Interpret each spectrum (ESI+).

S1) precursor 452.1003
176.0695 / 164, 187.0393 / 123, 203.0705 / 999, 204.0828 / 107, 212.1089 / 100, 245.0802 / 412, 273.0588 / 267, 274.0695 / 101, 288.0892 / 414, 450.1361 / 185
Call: Ranked ion formulas (unconfirmed): C20H24NO7P2+, score 0.09. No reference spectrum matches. It comes off at 3.2 min.

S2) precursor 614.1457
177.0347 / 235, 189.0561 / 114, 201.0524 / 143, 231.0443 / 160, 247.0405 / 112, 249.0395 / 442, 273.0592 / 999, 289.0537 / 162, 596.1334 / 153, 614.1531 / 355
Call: Mass differences fit H2O to 596.1334. Ranked ion formulas (unconfirmed): C27H29NNaO14+, score 0.13. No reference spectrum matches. It comes off at 3.2 min.

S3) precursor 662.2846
339.2370 / 167, 427.2467 / 615 (C26H35O5+), 445.2553 / 473 (C26H37O6+), 446.2615 / 180, 487.2649 / 220 (C28H39O7+), 505.2795 / 999, 506.2822 / 334, 565.2981 / 605 (C30H45O10+), 569.2781 / 245 (C29H45O9S+), 582.3304 / 540 (C30H48NO10+)
Call: Best ion formula, uncertain: C30H48NO13S+. Estimated probability 0.82. It comes off at 3.2 min.

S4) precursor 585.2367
363.2291 / 338, 391.2275 / 270, 399.2539 / 320, 409.2327 / 342, 427.2480 / 454, 445.2604 / 639, 446.2578 / 454, 463.2715 / 266, 505.2762 / 999 (C26H42NaO8+), 506.2888 / 301
Call: Best ion formula, uncertain: C26H42NaO11S+. A better scan would help confirm this. Estimated probability 0.81. It comes off at 3.2 min.

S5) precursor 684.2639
409.2374 / 250, 427.2501 / 176, 445.2582 / 350, 505.2706 / 384, 527.2603 / 180, 569.2748 / 999, 570.2800 / 252, 587.2820 / 911 (C30H44NaO10+), 588.2836 / 296, 667.2460 / 153
Call: Best ion formula, uncertain: C30H47NNaO13S+. This ion alone may not settle the call. Estimated probability 0.80. It comes off at 3.2 min.

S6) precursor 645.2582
381.2397 / 215 (C25H33O3+), 399.2526 / 183, 409.2377 / 280, 427.2473 / 678, 428.2551 / 239, 445.2606 / 760, 446.2643 / 265, 505.2805 / 999, 506.2836 / 226, 565.2980 / 180 (C30H45O10+)
Call: Ion C30H45O13S+, likely [M+H]+ of C30H44O13S; structure open. Estimated probability 0.80. It comes off at 3.2 min.

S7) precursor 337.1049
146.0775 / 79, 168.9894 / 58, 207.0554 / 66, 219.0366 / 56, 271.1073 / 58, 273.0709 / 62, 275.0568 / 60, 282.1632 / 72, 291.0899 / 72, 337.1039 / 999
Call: Best ion formula, uncertain: C20H17O5+. A better scan would help confirm this. It comes off at 3.2 min.

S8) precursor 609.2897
397.2446 / 228 (C18H37O9+), 401.2372 / 220 (C17H37O10+), 425.2368 / 367 (C19H37O10+), 443.2412 / 271 (C26H35O6+), 453.2318 / 700 (C20H37O11+), 471.2396 / 999, 489.2458 / 812 (C27H37O8+), 490.2524 / 207, 507.2558 / 331 (C27H39O9+), 549.2714 / 554 (C29H41O10+)
Call: Best ion formula, uncertain: C31H45O12+. A better scan would help confirm this. Estimated probability 0.78. It comes off at 3.4 min.

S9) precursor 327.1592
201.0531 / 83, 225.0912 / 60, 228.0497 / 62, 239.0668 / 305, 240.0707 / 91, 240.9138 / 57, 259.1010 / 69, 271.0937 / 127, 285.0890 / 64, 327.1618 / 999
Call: Best ion formula, uncertain: C20H23O4+. It comes off at 3.5 min.

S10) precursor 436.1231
168.0820 / 52 (C12H10N+), 218.0872 / 49, 245.0761 / 50, 274.0713 / 999 (C14H12NO5+), 275.0693 / 114 (C18H11O3+), 311.2326 / 47, 365.2328 / 41, 415.0957 / 49, 434.2241 / 41, 436.1249 / 751 (precursor)
Call: Ion formula C20H22NO10+; adduct and structure open. A better scan would help confirm this. Estimated probability 0.97. It comes off at 3.5 min.

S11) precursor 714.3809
136.0730 / 40, 169.1316 / 209, 170.1374 / 51, 197.1284 / 152 (C10H17N2O2+), 360.1874 / 48 (C14H26N5O6+), 515.3088 / 59, 518.2634 / 56, 615.3185 / 61 (C30H43N6O8+), 696.3686 / 66 (C35H50N7O8+), 714.3822 / 999 (precursor)
Call: Ion C35H52N7O9+, likely [M+H]+ of C35H51N7O9; structure open. Class: Carboxylic acids and derivatives. A better scan would help confirm this. Estimated probability 0.92. It comes off at 3.6 min.
Chance of each structure for C35H51N7O9 [M+H]+: CC(C)C1NC(=O)C2CCCN2C(=O)C(C(C)C)NC(=O)C2CCCN2C(=O)C(C(C)O)NC(=O)CNC(=O)C(Cc2ccc(O)cc2)NC1=O (in silico): 19%; none of these: 81%

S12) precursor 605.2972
141.1028 / 105, 145.0541 / 114, 189.1307 / 132, 323.2081 / 147 (C15H31O7+), 353.2003 / 105, 383.2232 / 390 (C24H31O4+), 415.1067 / 123, 443.2387 / 999 (C26H35O6+), 444.2442 / 405, 605.2977 / 333 (precursor)
Call: Best ion formula, uncertain: C32H45O11+. A better scan would help confirm this. Estimated probability 0.72. It comes off at 3.6 min.
Chance of each structure for C32H44O11 [M+H]+: CC(=O)OC1C(c2ccc(=O)oc2)C2(C)CCC3C(CCC4CC(OC5OC(CO)C(O)C(O)C5O)CCC43C)C23OC13: 14%; CC(=O)OC1CC2(O)C3CCC4=CC(OC5OC(CO)C(O)C(O)C5O)CCC4(C)C3CCC2(C)C1c1ccc(=O)oc1: 4%; none of these: 82%

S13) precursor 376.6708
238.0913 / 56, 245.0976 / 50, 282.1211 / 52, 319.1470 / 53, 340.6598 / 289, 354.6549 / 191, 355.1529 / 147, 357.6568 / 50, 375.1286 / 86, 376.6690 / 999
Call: Likely inorganic or metal-containing ion. A better scan would help confirm this. Estimated probability 0.66. It comes off at 3.6 min.

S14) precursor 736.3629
207.0594 / 43, 501.2710 / 41, 581.2930 / 70, 664.3096 / 61, 664.3513 / 60, 665.3466 / 48 (C34H50N4NaO8+), 692.3367 / 240, 693.3518 / 57, 708.3540 / 42, 736.3633 / 999 (precursor)
Call: Best ion formula, uncertain: C35H51N7NaO9+. A better scan would help confirm this. Estimated probability 0.80. It comes off at 3.6 min.

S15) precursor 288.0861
144.8872 / 74, 145.1033 / 151, 211.0869 / 120, 228.0673 / 70 (C13H10NO3+), 228.8605 / 81, 258.0454 / 81, 272.1281 / 81, 273.0613 / 999, 283.0826 / 85, 288.0823 / 240
Call: Ion C15H14NO5+, likely [M+H]+ of C15H13NO5; structure open. A better scan would help confirm this. Estimated probability 0.93. It comes off at 3.6 min.

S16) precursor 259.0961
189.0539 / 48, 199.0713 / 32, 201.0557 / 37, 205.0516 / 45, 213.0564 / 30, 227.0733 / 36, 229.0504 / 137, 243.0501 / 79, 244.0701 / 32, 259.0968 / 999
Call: Ion formula C15H15O4+; adduct and structure open. It comes off at 3.7 min.

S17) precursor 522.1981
135.1165 / 29, 202.0865 / 49 (C12H12NO2+), 224.1111 / 114 (C8H18NO6+), 226.0882 / 130, 241.1146 / 42, 256.1324 / 999 (C16H18NO2+), 257.1404 / 91, 274.1430 / 200 (C16H20NO3+), 275.1442 / 33, 463.1534 / 27
Call: Best ion formula, uncertain: C25H32NO11+. Estimated probability 0.79. It comes off at 3.7 min.

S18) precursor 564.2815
180.0921 / 251, 185.0955 / 245 (C13H13O+), 242.1160 / 365 (C15H16NO2+), 355.1941 / 497 (C15H31O9+), 405.1978 / 245, 451.2153 / 365, 452.2033 / 257, 487.2375 / 664, 547.2566 / 999 (C29H39O10+), 548.2530 / 305 (C28H38NO10+)
Call: Best ion formula, uncertain: C29H42NO10+. A better scan would help confirm this. Estimated probability 0.83. It comes off at 3.7 min.

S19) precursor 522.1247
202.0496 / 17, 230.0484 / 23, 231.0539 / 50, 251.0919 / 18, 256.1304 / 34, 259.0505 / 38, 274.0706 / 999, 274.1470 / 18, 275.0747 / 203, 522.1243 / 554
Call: Ranked ion formulas (unconfirmed): C15H30N3O13P2+, score 0.10. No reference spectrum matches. It comes off at 3.7 min.

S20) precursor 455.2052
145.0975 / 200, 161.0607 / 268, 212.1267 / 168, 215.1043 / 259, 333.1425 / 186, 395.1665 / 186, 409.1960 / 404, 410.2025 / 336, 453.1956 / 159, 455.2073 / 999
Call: Best ion formula, uncertain: C26H31O7+. A better scan would help confirm this. Some main peaks are unassigned, so the spectrum may be mixed. It comes off at 3.8 min.

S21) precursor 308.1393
120.0448 / 999 (C7H6NO+), 157.0184 / 76, 159.9939 / 118, 163.0883 / 86, 171.0002 / 76, 189.1003 / 134 (C11H13N2O+), 233.1685 / 86, 264.9656 / 111, 303.1182 / 121, 308.1422 / 162 (precursor)
Call: Ion C18H18N3O2+, likely [M+H]+ of C18H17N3O2; structure open. Estimated probability 0.78. It comes off at 3.8 min.

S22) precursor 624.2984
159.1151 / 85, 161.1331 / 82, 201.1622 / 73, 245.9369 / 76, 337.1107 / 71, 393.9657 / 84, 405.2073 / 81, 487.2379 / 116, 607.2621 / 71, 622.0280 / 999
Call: Ion formula C31H46NO12+; adduct and structure open. A better scan would help confirm this. Some main peaks are unassigned, so the spectrum may be mixed. It comes off at 3.8 min.

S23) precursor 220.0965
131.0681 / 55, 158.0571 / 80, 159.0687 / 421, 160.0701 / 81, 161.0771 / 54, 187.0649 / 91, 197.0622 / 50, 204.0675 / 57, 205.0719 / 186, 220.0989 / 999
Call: Ion formula C12H14NO3+; adduct and structure open. A better scan would help confirm this. Estimated probability 0.98. It comes off at 3.8 min.

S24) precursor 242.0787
143.0582 / 111, 173.9921 / 118, 184.0517 / 333, 187.0390 / 756 (C11H7O3+), 203.0717 / 999 (C12H11O3+), 212.0454 / 340, 213.0607 / 219, 227.0728 / 225, 230.0589 / 323, 233.0900 / 201
Call: Best ion formula, uncertain: C12H13NNaO3+. A better scan would help confirm this. Estimated probability 0.75. It comes off at 3.9 min.

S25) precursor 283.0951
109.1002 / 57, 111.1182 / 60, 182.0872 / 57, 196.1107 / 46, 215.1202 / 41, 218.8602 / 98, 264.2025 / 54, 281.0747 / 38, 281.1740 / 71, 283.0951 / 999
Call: Ion formula C15H16NaO4+; adduct and structure open. This ion alone may not settle the call. It comes off at 3.9 min.

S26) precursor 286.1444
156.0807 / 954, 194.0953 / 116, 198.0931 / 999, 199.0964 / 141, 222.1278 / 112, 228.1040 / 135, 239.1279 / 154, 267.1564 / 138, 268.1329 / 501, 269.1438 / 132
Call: Ion C17H20NO3+, likely [M+H]+ of C17H19NO3; structure open. It comes off at 4.0 min.

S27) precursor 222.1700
87.0436 / 999 (C4H7O2+), 154.9943 / 107, 158.9257 / 55, 159.9637 / 64, 177.9884 / 79, 182.9845 / 73, 191.0594 / 89, 194.9916 / 70, 198.0330 / 70, 205.1413 / 300 (C10H21O4+)
Call: Best ion formula, uncertain: C10H24NO4+. Estimated probability 0.81. It comes off at 4.0 min.

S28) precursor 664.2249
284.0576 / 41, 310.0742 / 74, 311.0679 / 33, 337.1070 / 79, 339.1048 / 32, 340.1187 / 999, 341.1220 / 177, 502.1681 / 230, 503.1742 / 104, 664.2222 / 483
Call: Mass differences fit C6H10O5 to 502.1681, C12H20O10 to 340.1187. Ranked ion formulas (unconfirmed): C31H38NO15+, score 0.38. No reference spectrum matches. It comes off at 4.0 min.

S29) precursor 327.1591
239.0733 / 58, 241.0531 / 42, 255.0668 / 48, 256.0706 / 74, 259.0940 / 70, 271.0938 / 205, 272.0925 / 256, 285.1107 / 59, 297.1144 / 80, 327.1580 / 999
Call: Best ion formula, uncertain: C20H23O4+. It comes off at 4.1 min.

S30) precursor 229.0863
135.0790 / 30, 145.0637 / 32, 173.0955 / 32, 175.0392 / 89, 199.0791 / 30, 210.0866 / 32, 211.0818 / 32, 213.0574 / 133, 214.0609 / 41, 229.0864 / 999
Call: Best ion formula, uncertain: C14H13O3+. It comes off at 4.1 min.

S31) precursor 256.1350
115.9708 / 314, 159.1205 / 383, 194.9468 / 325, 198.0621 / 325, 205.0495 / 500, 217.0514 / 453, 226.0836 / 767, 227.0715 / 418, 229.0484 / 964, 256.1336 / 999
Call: Best ion formula, uncertain: C16H18NO2+. A better scan would help confirm this. Some main peaks are unassigned, so the spectrum may be mixed. It comes off at 4.1 min.

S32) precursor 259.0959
189.0543 / 76 (C11H9O3+), 201.0503 / 42, 205.0470 / 85, 217.0483 / 62 (C12H9O4+), 218.0531 / 32, 227.0634 / 43, 229.0504 / 159 (C13H9O4+), 243.0626 / 45, 244.0726 / 49, 259.0967 / 999 (precursor)
Call: Ion C15H15O4+, likely [M+H]+ of C15H14O4; structure open. Estimated probability 0.73. It comes off at 4.1 min.

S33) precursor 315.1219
134.0500 / 87, 149.0598 / 999 (C9H9O2+), 150.0658 / 261, 151.0700 / 112, 168.9625 / 95, 231.1000 / 108 (C14H15O3+), 269.7285 / 100, 287.0681 / 100, 296.2631 / 112, 302.0976 / 95
Call: Best ion formula, uncertain: C18H19O5+. A better scan would help confirm this. Estimated probability 0.71. It comes off at 4.1 min.

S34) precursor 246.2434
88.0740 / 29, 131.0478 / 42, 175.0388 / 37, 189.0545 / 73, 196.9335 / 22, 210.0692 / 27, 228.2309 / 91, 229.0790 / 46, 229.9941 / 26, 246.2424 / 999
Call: Best ion formula, uncertain: C14H32NO2+. It comes off at 4.2 min.

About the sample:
Species: Citrus sinensis
Instrument: maXis 4G
Preparation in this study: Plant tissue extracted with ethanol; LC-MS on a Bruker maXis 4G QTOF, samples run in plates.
Hlb disease rating: 3
Material: Roots
Strain: Hamlin
Genotype: rootstock: Swingle
Health: Sick
Dataset: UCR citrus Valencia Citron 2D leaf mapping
